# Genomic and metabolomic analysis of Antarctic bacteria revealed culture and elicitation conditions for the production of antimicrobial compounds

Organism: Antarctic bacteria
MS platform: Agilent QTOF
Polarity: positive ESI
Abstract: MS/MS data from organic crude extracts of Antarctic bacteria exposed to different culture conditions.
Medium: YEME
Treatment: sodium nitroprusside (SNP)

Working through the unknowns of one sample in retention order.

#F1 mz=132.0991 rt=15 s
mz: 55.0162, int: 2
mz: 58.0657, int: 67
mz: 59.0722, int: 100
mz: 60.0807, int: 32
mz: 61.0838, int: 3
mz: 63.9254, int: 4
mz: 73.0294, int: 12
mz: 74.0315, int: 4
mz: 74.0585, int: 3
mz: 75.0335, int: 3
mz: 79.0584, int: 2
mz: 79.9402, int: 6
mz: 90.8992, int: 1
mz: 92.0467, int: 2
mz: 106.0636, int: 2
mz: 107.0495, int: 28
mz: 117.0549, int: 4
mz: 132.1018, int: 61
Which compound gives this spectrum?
By mass alone: 60.0807 C3H10N+.

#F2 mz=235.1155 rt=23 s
mz: 70.0524, int: 27
mz: 82.0384, int: 17 = C3H4N3+
mz: 83.0457, int: 11
mz: 95.0466, int: 4
mz: 110.0568, int: 100
mz: 111.0604, int: 6
mz: 121.0229, int: 8
mz: 123.0756, int: 3
mz: 138.0480, int: 4
mz: 162.0857, int: 7
mz: 163.0940, int: 3
mz: 164.1049, int: 4
mz: 166.0443, int: 7
mz: 201.0947, int: 3
mz: 207.1046, int: 7
mz: 217.0908, int: 4
mz: 219.0942, int: 5
mz: 220.0877, int: 3
Identity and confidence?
[M+H]+ of C11H14N4O2; probably Cyclo(his-pro), O=C1C(Cc2cnc[nH]2)N=C(O)C2CCCN12 or a near isomer. This scan alone may not settle the call. Estimated probability 0.75.
Chance of each structure for C11H14N4O2 [M+H]+: Cyclo(his-pro), O=C1C(Cc2cnc[nH]2)N=C(O)C2CCCN12 0.47; other 0.53

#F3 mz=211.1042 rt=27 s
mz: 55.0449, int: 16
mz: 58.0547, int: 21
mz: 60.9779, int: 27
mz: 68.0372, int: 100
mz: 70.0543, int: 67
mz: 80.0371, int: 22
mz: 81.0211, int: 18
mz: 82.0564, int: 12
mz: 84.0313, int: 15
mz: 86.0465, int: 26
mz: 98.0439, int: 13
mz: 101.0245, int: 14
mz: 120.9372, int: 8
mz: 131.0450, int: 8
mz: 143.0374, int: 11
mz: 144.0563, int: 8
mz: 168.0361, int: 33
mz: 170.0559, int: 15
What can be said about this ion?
Unassigned.

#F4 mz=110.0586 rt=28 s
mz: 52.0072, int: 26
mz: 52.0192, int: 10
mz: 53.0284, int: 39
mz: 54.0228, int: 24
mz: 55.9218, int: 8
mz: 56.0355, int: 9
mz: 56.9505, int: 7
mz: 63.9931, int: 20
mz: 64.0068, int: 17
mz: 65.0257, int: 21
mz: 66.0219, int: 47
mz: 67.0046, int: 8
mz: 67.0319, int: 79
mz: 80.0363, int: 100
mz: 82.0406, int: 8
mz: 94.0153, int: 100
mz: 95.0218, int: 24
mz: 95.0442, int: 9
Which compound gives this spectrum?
The ion is C6H8NO+. This scan alone may not settle the call. Much of the strong signal is not assigned to this ion.

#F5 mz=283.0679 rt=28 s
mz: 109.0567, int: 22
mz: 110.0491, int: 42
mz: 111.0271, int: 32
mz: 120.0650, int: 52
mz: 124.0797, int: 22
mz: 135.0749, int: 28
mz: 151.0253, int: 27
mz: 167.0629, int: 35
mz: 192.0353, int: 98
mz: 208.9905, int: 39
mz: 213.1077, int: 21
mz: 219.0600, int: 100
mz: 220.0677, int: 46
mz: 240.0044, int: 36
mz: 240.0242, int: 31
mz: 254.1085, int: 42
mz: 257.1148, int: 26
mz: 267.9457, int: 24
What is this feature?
Neutral losses: C5H8O4 to 151.0253. By mass alone: 120.0650 C4H10NO3+.

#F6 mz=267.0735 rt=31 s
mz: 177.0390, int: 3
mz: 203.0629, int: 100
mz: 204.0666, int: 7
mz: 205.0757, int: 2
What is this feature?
Tentative composition C10H16N2NaO3S+. This scan alone may not settle the call.

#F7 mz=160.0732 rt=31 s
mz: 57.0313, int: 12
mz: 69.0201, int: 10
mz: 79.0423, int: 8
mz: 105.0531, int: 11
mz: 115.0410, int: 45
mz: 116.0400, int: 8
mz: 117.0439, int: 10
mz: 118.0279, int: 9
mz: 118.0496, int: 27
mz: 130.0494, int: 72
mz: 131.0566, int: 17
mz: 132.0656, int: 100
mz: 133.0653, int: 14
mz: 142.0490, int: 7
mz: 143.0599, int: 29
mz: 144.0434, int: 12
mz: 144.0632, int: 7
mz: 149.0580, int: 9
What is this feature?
Reads as magnesium adduct ion (MgC9H12O+). Estimated probability 0.51.

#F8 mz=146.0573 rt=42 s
mz: 54.0283, int: 11
mz: 66.0319, int: 12 = C2H5NNa+
mz: 77.0360, int: 19
mz: 80.0476, int: 9
mz: 81.0284, int: 6
mz: 91.0504, int: 13
mz: 92.0446, int: 18
mz: 105.0568, int: 10
mz: 106.0608, int: 8
mz: 117.0545, int: 20
mz: 118.0625, int: 26 = C6H9NNa+
mz: 119.0588, int: 14
mz: 121.0746, int: 6
mz: 128.0422, int: 10
mz: 132.0671, int: 9
mz: 133.0455, int: 9
mz: 133.0685, int: 21
mz: 146.0559, int: 100 = C7H9NNaO+ precursor
Identity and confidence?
Tentative composition C7H9NNaO+. Estimated probability 0.66.

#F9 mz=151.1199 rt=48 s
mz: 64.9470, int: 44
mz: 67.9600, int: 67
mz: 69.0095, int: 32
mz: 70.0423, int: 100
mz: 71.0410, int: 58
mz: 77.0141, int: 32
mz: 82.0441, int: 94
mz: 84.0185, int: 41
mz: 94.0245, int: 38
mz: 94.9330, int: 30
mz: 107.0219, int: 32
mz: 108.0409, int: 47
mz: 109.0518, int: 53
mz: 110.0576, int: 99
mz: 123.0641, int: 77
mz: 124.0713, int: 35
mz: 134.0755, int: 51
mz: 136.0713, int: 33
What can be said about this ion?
No confident match or formula.

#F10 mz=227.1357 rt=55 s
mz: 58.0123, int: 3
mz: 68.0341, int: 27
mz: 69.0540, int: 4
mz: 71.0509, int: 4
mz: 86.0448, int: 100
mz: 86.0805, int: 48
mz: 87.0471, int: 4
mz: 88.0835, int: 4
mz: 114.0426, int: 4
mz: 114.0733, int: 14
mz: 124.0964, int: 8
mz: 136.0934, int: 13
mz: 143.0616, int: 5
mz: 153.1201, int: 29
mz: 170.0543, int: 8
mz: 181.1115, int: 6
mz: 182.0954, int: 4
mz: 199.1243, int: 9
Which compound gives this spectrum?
Tentative composition C11H19N2O3+. This scan alone may not settle the call. Much of the strong signal is not assigned to this ion.

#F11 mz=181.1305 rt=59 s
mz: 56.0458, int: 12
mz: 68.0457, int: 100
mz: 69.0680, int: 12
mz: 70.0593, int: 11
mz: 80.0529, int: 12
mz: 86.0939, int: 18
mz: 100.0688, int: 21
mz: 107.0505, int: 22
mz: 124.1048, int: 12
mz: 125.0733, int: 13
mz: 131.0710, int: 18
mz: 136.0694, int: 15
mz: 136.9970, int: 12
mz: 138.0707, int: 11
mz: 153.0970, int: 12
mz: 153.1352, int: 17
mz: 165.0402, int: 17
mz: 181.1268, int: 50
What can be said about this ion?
Neutral losses: CO to 153.1352.

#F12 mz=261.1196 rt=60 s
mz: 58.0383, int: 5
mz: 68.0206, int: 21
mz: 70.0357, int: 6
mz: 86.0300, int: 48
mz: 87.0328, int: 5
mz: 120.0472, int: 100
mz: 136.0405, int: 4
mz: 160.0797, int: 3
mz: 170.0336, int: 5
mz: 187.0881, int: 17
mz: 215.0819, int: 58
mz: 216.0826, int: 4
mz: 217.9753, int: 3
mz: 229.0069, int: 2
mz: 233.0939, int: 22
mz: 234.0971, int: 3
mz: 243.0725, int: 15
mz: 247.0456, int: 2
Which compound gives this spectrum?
The ion is C14H17N2O3+.

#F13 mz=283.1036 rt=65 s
mz: 167.0229, int: 73
mz: 168.0338, int: 9
mz: 207.0588, int: 14
mz: 211.0505, int: 100 = C12H7N2O2+
mz: 212.0505, int: 17
mz: 225.1219, int: 15
mz: 235.0466, int: 13
mz: 236.0467, int: 10
mz: 239.0461, int: 77 = C13H7N2O3+
mz: 240.0465, int: 26
mz: 242.1456, int: 10
mz: 247.0463, int: 51
mz: 248.0554, int: 13
mz: 249.0602, int: 12
mz: 265.0585, int: 17
mz: 266.0622, int: 10
mz: 267.0756, int: 51 = C15H11N2O3+
mz: 268.0760, int: 18
Best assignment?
Tentative composition C16H15N2O3+. This scan alone may not settle the call. Estimated probability 0.64.

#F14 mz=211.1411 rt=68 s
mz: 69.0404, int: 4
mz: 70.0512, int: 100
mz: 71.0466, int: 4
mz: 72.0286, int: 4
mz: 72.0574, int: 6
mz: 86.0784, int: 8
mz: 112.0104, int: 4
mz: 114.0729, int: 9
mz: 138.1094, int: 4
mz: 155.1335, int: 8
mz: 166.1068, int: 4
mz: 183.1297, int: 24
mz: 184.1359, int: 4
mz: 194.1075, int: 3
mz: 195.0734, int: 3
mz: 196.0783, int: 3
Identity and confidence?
Ion C11H19N2O2+, likely [M+H]+ of C11H18N2O2; structure open. This scan alone may not settle the call. Estimated probability 0.79.

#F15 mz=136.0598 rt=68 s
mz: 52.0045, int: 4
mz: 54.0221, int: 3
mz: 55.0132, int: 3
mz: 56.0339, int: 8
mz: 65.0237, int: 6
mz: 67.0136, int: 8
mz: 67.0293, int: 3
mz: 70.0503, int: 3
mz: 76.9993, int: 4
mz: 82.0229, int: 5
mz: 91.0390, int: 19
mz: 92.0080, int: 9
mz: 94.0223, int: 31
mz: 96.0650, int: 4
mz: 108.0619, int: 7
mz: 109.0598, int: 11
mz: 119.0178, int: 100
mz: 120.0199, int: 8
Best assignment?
Tentative composition C5H6N5+. This scan alone may not settle the call. Much of the strong signal is not assigned to this ion.

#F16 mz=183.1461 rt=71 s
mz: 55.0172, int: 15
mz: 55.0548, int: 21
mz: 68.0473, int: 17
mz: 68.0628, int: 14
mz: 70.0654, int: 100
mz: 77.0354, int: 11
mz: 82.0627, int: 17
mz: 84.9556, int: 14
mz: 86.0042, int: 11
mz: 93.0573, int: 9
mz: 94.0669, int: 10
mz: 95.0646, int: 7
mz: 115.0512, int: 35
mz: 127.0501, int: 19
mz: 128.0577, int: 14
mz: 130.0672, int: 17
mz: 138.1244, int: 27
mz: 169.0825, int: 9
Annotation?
Neutral losses: CH3NO to 138.1244.

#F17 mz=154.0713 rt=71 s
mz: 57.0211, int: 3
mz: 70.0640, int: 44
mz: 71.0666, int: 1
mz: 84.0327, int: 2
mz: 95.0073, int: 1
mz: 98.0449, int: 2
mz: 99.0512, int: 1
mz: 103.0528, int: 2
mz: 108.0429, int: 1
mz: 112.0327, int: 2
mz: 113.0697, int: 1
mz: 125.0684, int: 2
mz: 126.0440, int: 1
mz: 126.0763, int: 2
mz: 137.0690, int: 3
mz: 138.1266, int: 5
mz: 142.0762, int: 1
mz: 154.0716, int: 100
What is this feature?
Tentative formulas, best first: C4H12NO5+ (37% of fragment height).

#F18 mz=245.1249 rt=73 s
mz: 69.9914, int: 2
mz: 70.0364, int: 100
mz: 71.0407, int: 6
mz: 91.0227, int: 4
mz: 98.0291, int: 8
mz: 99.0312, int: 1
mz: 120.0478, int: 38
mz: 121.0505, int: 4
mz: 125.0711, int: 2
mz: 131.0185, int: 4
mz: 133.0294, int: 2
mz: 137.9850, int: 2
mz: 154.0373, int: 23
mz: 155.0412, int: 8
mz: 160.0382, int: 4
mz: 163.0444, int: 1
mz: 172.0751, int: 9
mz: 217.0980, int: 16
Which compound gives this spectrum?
Tentative composition C14H17N2O2+. This scan alone may not settle the call. Much of the strong signal is not assigned to this ion.

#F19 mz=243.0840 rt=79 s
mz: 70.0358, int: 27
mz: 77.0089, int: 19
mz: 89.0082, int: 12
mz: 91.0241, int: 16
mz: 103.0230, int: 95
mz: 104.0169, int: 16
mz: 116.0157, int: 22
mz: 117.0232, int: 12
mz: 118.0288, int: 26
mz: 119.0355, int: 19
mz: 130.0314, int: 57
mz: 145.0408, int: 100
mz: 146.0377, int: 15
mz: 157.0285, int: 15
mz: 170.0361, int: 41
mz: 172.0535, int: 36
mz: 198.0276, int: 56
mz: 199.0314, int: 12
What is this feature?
Tentative composition C12H11N4O2+. This scan alone may not settle the call.

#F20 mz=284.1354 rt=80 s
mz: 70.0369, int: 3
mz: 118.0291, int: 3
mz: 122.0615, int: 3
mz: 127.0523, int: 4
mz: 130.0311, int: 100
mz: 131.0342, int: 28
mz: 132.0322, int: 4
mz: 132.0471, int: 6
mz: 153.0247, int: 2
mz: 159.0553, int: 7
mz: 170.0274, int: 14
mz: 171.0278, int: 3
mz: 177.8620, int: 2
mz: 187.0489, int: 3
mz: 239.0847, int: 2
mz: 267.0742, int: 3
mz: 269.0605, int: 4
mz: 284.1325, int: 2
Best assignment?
The ion is C16H18N3O2+. This scan alone may not settle the call. Much of the strong signal is not assigned to this ion.

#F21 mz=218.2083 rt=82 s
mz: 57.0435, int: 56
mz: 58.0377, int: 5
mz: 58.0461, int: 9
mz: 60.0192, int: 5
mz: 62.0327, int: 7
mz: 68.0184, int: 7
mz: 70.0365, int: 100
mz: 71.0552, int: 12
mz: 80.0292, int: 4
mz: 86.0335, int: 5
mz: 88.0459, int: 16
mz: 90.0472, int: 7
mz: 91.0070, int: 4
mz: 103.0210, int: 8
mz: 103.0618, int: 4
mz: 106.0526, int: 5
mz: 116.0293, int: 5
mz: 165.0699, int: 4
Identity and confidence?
Tentative composition C12H28NO2+. This scan alone may not settle the call. Much of the strong signal is not assigned to this ion.

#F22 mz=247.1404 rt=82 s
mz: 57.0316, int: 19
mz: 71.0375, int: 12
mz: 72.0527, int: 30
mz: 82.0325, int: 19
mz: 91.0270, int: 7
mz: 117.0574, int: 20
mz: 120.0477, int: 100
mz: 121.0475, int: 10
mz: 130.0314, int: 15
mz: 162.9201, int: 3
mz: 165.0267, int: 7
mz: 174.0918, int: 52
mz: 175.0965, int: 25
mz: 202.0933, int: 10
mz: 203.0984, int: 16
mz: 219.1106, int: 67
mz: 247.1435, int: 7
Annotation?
Tentative composition C14H19N2O2+. This scan alone may not settle the call.

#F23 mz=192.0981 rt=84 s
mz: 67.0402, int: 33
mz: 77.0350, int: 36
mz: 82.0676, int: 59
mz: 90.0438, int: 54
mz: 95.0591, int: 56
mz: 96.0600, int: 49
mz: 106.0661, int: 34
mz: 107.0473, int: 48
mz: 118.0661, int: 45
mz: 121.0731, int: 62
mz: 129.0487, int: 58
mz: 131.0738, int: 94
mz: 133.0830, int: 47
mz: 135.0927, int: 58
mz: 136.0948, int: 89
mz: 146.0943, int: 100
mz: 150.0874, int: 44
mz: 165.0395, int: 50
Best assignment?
Neutral losses: C2H2O to 150.0874, CH2O2 to 146.0943.

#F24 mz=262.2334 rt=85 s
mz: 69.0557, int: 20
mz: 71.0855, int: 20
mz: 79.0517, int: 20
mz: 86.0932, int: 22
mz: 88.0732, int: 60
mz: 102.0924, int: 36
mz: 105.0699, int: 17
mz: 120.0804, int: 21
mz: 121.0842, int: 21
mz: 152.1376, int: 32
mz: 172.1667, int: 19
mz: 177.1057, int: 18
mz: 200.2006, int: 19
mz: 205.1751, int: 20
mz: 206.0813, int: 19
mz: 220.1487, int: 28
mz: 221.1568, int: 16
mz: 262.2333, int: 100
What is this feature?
By mass alone: 121.0842 C5H13O3+, 71.0855 C5H11+.

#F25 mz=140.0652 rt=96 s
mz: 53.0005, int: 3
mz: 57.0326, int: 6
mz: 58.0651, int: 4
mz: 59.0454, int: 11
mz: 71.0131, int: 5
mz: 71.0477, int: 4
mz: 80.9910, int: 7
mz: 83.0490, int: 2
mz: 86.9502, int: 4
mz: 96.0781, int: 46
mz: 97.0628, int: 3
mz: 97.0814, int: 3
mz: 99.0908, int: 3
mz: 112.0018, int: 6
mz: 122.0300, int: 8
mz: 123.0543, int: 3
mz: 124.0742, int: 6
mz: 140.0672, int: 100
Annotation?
Neutral losses: C3H9N to 80.9910.
